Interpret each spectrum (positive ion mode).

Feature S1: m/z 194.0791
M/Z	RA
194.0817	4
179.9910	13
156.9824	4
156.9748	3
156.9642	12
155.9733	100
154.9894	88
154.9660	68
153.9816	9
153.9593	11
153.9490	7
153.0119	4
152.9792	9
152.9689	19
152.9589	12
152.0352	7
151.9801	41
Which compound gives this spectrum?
Likely inorganic or metal-containing ion. This scan alone may not settle the call. (p = 0.76). Eluted at 4.0 min.

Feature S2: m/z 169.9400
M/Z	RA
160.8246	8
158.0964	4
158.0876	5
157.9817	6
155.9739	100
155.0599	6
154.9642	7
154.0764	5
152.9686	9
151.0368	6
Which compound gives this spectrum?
Likely inorganic or metal-containing ion. (p = 0.65). Eluted at 4.0 min.

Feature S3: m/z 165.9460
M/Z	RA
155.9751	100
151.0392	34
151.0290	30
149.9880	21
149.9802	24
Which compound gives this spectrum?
Likely inorganic or metal-containing ion. This scan alone may not settle the call. (p = 0.76). Eluted at 4.0 min.

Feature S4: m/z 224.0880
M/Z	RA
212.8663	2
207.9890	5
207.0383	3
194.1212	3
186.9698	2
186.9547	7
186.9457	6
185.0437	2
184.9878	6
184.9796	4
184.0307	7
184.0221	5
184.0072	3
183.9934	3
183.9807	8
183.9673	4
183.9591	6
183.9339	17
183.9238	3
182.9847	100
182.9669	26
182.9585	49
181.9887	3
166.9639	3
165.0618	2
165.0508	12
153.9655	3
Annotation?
Likely inorganic or metal-containing ion. (p = 0.80). Eluted at 4.0 min.

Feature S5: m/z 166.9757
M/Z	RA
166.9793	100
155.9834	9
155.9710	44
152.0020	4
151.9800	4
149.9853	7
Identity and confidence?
Likely inorganic or metal-containing ion. (p = 0.80). Eluted at 4.0 min.

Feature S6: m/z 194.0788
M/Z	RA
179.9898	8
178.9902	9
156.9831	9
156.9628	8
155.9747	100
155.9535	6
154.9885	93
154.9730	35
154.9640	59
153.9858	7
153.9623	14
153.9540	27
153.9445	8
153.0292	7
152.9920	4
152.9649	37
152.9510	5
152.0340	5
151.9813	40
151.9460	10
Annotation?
Likely inorganic or metal-containing ion. This scan alone may not settle the call. (p = 0.71). Eluted at 4.0 min.

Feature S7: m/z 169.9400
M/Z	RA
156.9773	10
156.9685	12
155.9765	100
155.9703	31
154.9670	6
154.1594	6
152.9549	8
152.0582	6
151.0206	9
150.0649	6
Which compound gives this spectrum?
Likely inorganic or metal-containing ion. This scan alone may not settle the call. (p = 0.78). Eluted at 4.1 min.

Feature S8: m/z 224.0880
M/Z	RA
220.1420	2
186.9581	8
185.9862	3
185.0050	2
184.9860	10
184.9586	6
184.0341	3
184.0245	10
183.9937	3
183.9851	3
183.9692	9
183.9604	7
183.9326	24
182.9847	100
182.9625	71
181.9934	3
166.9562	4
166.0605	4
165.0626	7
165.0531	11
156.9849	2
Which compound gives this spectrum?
Likely inorganic or metal-containing ion. (p = 0.80). Eluted at 4.1 min.

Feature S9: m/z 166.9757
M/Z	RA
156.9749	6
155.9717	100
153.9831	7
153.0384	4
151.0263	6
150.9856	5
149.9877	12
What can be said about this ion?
Likely inorganic or metal-containing ion. (p = 0.65). Eluted at 4.1 min.

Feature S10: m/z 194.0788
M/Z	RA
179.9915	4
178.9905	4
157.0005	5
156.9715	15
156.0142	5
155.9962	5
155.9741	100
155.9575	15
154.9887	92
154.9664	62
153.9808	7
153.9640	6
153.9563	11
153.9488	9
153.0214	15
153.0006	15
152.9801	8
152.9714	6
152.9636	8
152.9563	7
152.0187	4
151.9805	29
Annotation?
Likely inorganic or metal-containing ion. This scan alone may not settle the call. (p = 0.71). Eluted at 4.1 min.

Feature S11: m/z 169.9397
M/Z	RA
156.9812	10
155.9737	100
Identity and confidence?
Likely inorganic or metal-containing ion. This scan alone may not settle the call. (p = 0.78). Eluted at 4.1 min.

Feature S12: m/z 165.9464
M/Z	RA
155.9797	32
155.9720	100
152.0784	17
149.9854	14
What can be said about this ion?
Likely inorganic or metal-containing ion. (p = 0.65). Eluted at 4.1 min.

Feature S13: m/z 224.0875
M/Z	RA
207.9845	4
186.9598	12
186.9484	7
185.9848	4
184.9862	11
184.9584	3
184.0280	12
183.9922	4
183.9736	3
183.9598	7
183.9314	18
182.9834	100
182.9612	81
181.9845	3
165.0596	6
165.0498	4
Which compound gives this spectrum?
Likely inorganic or metal-containing ion. (p = 0.80). Eluted at 4.1 min.

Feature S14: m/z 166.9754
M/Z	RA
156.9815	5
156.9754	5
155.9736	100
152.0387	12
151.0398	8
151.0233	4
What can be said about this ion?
Likely inorganic or metal-containing ion. This scan alone may not settle the call. (p = 0.54). Eluted at 4.1 min.

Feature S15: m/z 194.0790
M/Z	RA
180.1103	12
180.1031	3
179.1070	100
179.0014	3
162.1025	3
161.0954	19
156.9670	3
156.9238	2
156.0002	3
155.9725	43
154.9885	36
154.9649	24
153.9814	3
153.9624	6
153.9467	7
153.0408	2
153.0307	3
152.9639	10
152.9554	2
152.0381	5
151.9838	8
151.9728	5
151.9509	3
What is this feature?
Likely inorganic or metal-containing ion. This scan alone may not settle the call. (p = 0.77). Eluted at 4.1 min.

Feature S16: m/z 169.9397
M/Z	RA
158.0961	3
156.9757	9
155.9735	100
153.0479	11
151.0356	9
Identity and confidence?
Likely inorganic or metal-containing ion. (p = 0.65). Eluted at 4.1 min.

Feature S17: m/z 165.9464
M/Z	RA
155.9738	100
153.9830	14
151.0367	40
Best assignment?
Likely inorganic or metal-containing ion. This scan alone may not settle the call. (p = 0.78). Eluted at 4.1 min.

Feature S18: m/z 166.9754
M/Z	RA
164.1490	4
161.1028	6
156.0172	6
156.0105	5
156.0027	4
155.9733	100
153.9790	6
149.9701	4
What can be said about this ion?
Likely inorganic or metal-containing ion. This scan alone may not settle the call. (p = 0.56). Eluted at 4.2 min.

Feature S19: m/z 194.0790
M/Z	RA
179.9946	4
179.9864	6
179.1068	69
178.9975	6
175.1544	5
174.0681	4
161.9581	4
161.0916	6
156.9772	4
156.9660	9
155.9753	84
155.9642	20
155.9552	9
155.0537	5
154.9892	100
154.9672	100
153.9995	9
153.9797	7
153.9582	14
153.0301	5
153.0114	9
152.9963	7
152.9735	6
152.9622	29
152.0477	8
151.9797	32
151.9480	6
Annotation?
Likely inorganic or metal-containing ion. This scan alone may not settle the call. (p = 0.71). Eluted at 4.2 min.

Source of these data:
Organism: Zostera marina
Preparation in this study: Extracts dissolved in MeOH:water 1:1 at 1 mg/mL, 1 uL injected on Acquity UPLC HSS T3 C18 column, water/acetonitrile formic acid gradient, Xevo G2-XS QTOF, DDA MS/MS.
Method: UPLC-QTOF DDA MS/MS, 1 uL injection
Material: leaf
Extract: surface-free whole leaf, methanol ASE
Data set: Zostera 171106 CDWpeak 150-1200mz
